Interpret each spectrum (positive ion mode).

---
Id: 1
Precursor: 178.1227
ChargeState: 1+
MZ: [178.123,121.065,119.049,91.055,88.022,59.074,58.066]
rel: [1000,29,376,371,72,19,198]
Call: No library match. No confident formula. Low-mass fragments fit 121.065 C8H9O+, 91.055 C7H7+. Possible markers: 91.055 (benzyl or tropylium). RT 4.1 min.

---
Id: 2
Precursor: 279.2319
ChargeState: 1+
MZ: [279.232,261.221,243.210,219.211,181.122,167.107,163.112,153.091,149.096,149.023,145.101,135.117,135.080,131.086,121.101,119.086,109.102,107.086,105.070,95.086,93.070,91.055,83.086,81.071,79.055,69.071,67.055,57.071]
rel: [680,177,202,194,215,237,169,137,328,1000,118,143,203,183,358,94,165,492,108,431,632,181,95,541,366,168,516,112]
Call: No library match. No confident formula. Low-mass fragments fit 163.112 C11H15O+, 149.096 C10H13O+, 135.117 C10H15+, 135.080 C9H11O+, 121.101 C9H13+, 119.086 C9H11+, 109.102 C8H13+, 107.086 C8H11+, 105.070 C8H9+, 95.086 C7H11+, 93.070 C7H9+, 91.055 C7H7+. Possible markers: 91.055 (benzyl or tropylium). RT 4.1 min.

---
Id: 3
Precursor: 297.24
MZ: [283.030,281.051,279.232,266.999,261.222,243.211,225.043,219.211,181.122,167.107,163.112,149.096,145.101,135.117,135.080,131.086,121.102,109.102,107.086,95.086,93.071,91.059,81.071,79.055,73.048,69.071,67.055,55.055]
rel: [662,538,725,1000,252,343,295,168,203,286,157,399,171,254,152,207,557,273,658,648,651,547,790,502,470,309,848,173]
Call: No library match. No confident formula. Low-mass fragments fit 95.086 C7H11+, 93.071 C7H9+. RT 4.1 min.

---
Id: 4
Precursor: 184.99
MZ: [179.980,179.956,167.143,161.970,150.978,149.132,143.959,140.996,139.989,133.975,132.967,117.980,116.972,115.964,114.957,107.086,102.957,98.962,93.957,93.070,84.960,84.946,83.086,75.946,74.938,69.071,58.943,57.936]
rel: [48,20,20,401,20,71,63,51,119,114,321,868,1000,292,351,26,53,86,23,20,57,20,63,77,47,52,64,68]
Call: Reads as inorganic or metal-containing ion. RT 4.2 min.

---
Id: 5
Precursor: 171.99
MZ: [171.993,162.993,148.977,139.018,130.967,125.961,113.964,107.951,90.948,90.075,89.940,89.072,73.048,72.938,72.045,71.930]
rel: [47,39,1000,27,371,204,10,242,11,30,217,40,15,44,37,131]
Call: Reads as inorganic or metal-containing ion. RT 4.2 min.

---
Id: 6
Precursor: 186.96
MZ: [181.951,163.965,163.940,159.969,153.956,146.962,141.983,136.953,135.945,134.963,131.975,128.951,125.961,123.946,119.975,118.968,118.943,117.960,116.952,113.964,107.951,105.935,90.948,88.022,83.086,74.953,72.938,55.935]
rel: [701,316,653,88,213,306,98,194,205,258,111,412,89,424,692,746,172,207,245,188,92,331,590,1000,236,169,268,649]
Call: Reads as inorganic or metal-containing ion. RT 4.2 min.

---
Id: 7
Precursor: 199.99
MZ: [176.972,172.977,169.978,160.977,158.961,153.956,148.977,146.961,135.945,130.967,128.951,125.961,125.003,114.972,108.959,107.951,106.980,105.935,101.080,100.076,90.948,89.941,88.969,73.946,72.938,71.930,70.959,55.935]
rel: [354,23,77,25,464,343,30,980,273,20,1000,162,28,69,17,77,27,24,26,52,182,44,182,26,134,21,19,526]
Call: Reads as inorganic or metal-containing ion. RT 4.2 min.

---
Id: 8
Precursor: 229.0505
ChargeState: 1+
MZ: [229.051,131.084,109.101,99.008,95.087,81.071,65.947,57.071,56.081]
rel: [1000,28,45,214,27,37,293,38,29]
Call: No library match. No confident formula. RT 4.2 min.

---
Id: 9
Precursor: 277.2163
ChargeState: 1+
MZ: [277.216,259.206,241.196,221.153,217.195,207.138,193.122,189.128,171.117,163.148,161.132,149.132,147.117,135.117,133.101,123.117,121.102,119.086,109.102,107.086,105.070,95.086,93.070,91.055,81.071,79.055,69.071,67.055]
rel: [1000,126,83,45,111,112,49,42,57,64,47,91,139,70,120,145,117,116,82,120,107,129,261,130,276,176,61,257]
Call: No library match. No confident formula. Low-mass fragments fit 163.148 C12H19+, 149.132 C11H17+, 147.117 C11H15+, 135.117 C10H15+, 133.101 C10H13+, 123.117 C9H15+, 121.102 C9H13+, 119.086 C9H11+, 109.102 C8H13+, 107.086 C8H11+, 105.070 C8H9+, 95.086 C7H11+, 93.070 C7H9+, 91.055 C7H7+. Possible markers: 91.055 (benzyl or tropylium). RT 4.3 min.

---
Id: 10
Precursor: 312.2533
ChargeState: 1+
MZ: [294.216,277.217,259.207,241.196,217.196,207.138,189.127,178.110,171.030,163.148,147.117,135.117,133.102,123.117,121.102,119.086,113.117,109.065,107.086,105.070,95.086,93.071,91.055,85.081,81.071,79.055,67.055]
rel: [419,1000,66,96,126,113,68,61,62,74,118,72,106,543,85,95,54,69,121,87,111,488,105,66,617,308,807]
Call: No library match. No confident formula. Low-mass fragments fit 163.148 C12H19+, 135.117 C10H15+, 123.117 C9H15+, 121.102 C9H13+, 109.065 C7H9O+, 105.070 C8H9+, 95.086 C7H11+. RT 4.3 min.

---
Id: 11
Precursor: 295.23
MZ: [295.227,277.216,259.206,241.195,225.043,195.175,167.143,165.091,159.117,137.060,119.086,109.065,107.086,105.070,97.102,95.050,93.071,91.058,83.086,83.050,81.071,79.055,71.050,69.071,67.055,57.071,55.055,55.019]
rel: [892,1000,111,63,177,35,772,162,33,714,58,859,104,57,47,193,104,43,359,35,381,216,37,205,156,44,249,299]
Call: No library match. No confident formula. Low-mass fragments fit 95.050 C6H7O+. RT 4.3 min.

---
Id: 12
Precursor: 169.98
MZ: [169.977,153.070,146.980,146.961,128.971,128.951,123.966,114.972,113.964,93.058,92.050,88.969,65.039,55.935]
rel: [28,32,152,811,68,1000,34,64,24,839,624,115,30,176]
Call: Reads as inorganic or metal-containing ion. RT 4.5 min.

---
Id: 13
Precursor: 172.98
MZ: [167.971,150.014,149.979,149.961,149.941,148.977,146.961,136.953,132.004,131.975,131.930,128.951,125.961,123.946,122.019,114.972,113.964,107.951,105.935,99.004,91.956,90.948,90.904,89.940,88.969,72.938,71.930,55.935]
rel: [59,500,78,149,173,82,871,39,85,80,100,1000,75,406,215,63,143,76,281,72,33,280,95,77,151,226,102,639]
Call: Reads as inorganic or metal-containing ion. RT 4.5 min.

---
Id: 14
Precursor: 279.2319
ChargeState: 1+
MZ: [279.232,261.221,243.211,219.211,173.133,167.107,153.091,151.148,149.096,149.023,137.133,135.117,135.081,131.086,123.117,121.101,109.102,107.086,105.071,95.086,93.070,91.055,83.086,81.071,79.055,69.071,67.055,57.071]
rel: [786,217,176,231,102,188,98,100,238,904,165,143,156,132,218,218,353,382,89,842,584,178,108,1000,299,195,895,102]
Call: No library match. No confident formula. Low-mass fragments fit 151.148 C11H19+, 149.096 C10H13O+, 137.133 C10H17+, 135.117 C10H15+, 135.081 C9H11O+, 123.117 C9H15+, 121.101 C9H13+, 109.102 C8H13+, 107.086 C8H11+, 105.071 C8H9+, 95.086 C7H11+, 93.070 C7H9+, 91.055 C7H7+. Possible markers: 91.055 (benzyl or tropylium). RT 4.6 min.

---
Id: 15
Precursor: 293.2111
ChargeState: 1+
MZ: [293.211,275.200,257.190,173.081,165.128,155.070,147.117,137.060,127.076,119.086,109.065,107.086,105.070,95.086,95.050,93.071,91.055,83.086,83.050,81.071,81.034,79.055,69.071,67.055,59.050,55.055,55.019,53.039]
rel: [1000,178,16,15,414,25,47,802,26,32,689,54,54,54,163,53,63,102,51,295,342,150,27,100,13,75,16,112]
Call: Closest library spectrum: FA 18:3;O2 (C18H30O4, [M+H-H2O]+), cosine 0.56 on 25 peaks; too weak to name it. No confident formula. Low-mass fragments fit 165.128 C11H17O+, 147.117 C11H15+, 109.065 C7H9O+, 107.086 C8H11+, 105.070 C8H9+, 95.086 C7H11+, 95.050 C6H7O+, 91.055 C7H7+. RT 4.6 min.

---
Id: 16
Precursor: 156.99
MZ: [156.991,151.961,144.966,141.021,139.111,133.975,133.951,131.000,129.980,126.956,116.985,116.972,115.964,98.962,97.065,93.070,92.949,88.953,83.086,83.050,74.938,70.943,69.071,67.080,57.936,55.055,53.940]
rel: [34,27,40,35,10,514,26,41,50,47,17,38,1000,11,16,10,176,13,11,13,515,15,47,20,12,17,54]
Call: Reads as inorganic or metal-containing ion. RT 4.6 min.

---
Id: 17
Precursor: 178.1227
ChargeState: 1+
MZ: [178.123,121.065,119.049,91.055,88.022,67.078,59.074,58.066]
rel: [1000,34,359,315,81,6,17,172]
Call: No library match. No confident formula. Low-mass fragments fit 121.065 C8H9O+, 91.055 C7H7+. Possible markers: 91.055 (benzyl or tropylium). RT 4.7 min.

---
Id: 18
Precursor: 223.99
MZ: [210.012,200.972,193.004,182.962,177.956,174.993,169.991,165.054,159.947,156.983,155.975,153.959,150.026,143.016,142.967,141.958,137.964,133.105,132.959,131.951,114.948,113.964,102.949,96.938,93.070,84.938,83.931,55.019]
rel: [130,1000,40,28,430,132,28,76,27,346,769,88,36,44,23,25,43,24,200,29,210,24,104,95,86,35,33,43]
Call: Reads as inorganic or metal-containing ion. RT 4.8 min.

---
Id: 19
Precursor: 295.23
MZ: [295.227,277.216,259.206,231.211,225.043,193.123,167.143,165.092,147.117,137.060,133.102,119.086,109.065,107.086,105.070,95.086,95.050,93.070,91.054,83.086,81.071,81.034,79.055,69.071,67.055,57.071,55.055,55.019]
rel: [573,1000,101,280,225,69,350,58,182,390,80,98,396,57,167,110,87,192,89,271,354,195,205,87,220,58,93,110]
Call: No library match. No confident formula. Low-mass fragments fit 95.086 C7H11+, 93.070 C7H9+, 91.054 C7H7+, 81.034 C5H5O+, 79.055 C6H7+. RT 4.9 min.

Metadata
Organism: Curvularia lunata
MS platform: Q Exactive Plus
Preparation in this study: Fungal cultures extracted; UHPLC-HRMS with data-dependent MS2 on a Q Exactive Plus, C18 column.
Method: UHPLC-HRMS ddMS2 C18 Q Exactive Plus
Study: environmental fungi dataset 01
